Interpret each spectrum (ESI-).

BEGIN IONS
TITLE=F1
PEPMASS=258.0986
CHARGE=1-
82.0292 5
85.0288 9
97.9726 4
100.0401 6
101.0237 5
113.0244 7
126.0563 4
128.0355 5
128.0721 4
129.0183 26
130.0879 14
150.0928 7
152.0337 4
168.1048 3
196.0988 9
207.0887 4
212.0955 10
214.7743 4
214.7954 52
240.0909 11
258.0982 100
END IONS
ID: Not annotated. It comes off at 5.1 min. Collision energy 40.

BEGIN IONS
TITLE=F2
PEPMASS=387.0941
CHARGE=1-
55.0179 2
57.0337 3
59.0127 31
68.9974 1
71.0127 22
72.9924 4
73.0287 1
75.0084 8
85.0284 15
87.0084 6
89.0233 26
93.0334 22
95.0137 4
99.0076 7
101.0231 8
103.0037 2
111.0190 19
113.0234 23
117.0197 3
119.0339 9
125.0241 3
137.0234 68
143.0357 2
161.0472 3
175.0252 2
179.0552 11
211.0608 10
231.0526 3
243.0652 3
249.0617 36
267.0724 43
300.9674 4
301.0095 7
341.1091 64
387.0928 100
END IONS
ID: Losses from the precursor: C6H8O6 to 211.0608. It comes off at 5.1 min. Collision energy 40.

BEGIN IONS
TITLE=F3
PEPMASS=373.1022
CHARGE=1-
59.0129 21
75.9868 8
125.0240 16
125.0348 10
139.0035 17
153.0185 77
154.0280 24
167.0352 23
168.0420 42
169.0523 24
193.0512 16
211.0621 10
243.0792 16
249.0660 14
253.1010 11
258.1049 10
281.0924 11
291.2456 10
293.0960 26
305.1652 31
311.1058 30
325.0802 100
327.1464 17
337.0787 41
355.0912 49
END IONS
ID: Tentative composition C16H18N2NaO7-. This ion alone may not settle the call. It comes off at 5.1 min. Collision energy 40.

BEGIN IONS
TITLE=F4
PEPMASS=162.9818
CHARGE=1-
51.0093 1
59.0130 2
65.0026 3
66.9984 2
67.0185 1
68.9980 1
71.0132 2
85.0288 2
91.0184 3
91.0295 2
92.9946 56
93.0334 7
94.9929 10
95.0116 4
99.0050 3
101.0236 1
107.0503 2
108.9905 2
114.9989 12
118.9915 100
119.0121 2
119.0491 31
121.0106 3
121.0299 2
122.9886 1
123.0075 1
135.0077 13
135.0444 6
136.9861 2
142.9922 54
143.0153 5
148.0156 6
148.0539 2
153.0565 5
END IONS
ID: [M-H]- of C3HF5O2; best candidate, uncertain: PFPrA, O=C(O)C(F)(F)C(F)(F)F. This spectrum alone may not be enough to confirm it. Estimated probability 0.54. The spectrum may be mixed. It comes off at 5.1 min. Collision energy 40.
Fragment ions: 92.9946 C3F3- (loss of F2O2); 118.9915 C2F5- (loss of CO2)
Candidates for C3HF5O2 [M-H]-, with the chance of each: PFPrA, O=C(O)C(F)(F)C(F)(F)F, p=0.54; not listed, p=0.46

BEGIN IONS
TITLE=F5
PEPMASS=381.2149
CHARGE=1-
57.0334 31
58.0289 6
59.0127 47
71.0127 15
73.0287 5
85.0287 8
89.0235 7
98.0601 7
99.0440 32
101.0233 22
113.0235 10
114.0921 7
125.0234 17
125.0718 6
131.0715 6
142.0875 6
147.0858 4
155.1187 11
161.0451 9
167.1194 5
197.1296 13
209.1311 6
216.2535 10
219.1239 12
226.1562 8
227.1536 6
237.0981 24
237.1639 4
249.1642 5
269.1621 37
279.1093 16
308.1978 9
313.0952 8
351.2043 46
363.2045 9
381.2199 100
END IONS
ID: No annotation. The spectrum may be mixed. It comes off at 5.1 min. Collision energy 40.

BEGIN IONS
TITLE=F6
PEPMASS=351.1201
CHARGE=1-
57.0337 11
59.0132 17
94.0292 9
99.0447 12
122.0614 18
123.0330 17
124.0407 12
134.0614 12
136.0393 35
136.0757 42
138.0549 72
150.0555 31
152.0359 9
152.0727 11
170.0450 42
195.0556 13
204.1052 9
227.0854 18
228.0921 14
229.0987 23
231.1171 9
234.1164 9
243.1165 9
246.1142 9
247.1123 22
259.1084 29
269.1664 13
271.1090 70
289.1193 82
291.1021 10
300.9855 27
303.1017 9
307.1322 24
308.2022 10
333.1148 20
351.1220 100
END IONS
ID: Not annotated. It comes off at 5.2 min. Collision energy 40.

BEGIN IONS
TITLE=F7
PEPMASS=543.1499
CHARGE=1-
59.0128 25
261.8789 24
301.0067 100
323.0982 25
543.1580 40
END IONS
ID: Tentative composition C21H32ClO14-. This ion alone may not settle the call. It comes off at 5.2 min. Collision energy 40.

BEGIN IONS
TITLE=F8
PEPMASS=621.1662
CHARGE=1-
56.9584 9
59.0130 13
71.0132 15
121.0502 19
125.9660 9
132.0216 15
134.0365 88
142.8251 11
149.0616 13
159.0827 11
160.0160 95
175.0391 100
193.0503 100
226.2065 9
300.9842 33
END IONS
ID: Tentative composition C23H34NaO18-. This ion alone may not settle the call. Estimated probability 0.79. The spectrum may be mixed. It comes off at 5.2 min. Collision energy 40.
Fragment ions: 59.0130 C2H3O2-; 71.0132 C3H3O2-; 121.0502 C4H9O4-; 134.0365 C8H6O2-•; 175.0391 C10H7O3-

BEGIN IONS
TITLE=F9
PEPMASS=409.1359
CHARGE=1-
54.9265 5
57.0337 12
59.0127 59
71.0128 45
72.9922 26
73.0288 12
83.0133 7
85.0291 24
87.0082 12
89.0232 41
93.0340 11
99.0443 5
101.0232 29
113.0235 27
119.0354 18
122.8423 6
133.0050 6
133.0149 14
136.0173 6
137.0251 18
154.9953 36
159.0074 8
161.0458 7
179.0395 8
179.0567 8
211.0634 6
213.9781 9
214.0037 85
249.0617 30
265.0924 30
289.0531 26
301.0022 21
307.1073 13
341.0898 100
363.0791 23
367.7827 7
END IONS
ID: Tentative composition C16H25O12-. This ion alone may not settle the call. The spectrum may be mixed. It comes off at 5.2 min. Collision energy 40.

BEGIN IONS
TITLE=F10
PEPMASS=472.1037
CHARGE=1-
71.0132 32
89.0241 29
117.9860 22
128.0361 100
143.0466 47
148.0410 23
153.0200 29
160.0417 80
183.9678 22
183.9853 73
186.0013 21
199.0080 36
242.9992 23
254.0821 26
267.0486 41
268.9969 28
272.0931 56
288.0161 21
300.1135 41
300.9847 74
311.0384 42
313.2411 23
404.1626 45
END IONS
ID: No annotation. It comes off at 5.2 min. Collision energy 40.

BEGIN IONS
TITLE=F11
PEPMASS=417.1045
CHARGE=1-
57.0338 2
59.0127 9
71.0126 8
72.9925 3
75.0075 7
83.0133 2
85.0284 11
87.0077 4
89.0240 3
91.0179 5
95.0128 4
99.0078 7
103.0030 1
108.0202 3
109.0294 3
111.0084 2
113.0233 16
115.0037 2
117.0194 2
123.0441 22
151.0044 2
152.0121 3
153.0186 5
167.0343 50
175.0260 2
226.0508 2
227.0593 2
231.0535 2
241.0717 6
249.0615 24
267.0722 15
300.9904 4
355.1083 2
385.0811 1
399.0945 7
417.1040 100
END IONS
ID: Formula candidates: C18H17N4O8- 0.20. Losses from the precursor: C6H8O6 to 241.0717. It comes off at 5.2 min. Collision energy 40.

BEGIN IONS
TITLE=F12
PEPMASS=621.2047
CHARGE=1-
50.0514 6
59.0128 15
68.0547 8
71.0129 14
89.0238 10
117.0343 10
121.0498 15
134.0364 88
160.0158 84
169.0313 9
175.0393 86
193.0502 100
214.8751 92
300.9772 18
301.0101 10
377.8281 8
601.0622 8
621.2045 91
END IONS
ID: Unassigned. It comes off at 5.2 min. Collision energy 40.

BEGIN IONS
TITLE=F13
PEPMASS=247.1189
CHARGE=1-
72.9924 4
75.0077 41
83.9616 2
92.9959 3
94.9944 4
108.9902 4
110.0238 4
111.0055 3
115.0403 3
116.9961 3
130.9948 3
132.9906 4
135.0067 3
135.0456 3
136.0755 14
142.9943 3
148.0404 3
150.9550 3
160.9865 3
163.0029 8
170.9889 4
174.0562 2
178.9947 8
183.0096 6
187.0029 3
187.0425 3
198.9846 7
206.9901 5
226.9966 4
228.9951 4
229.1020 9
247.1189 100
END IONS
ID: No confident match or formula. The spectrum may be mixed. It comes off at 5.2 min. Collision energy 40.

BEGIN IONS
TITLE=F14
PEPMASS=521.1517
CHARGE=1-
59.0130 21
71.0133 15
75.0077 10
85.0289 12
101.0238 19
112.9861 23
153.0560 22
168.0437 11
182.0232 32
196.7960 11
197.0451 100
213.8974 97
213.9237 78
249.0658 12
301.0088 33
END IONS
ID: Tentative composition C21H29O15-. It comes off at 5.2 min. Collision energy 40.

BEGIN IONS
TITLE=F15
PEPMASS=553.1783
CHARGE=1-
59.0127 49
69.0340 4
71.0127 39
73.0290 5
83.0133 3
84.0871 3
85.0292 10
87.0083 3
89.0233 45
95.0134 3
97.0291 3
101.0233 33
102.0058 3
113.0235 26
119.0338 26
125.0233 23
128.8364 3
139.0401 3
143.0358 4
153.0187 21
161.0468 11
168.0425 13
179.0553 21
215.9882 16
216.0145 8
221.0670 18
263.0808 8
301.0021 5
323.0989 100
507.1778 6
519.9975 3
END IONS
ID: Composition C22H33O16-; not identified further. Estimated probability 0.99. It comes off at 5.2 min. Collision energy 40.
Fragment ions: 59.0127 C2H3O2-; 71.0127 C3H3O2-; 73.0290 C3H5O2-; 85.0292 C4H5O2-; 89.0233 C3H5O3-; 101.0233 C4H5O3-; 113.0235 C5H5O3-; 119.0338 C4H7O4-; 125.0233 C6H5O3-; 153.0187 C7H5O4-; 179.0553 C6H11O6-; 301.0021 C7H9O13-

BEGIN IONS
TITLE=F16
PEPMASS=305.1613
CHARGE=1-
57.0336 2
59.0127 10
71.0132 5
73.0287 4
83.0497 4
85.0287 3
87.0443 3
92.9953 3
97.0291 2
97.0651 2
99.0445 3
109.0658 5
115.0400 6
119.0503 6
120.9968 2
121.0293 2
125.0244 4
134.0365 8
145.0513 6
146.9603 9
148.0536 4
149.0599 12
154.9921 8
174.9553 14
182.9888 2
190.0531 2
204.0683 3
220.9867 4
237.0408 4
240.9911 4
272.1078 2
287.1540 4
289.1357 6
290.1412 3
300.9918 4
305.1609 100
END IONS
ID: No annotation. It comes off at 5.2 min. Collision energy 40.

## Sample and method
Organism: Triticum aestivum
Mass spectrometer: Thermo Q Exactive HF-X Orbitrap
Study design: Two high-quality wheat cultivars with different processing quality were compared by untargeted metabolomics of mature grains. The design compares cultivar ZM7698 with ZM22 (the control), with six replicates each, in positive and negative ionisation modes.
Strain: Zhengmai 7698
Method: negative polarity, C18
Extract: 80% methanol
Material: grain
Sample metadata: cultivar: ZM7698
Dataset: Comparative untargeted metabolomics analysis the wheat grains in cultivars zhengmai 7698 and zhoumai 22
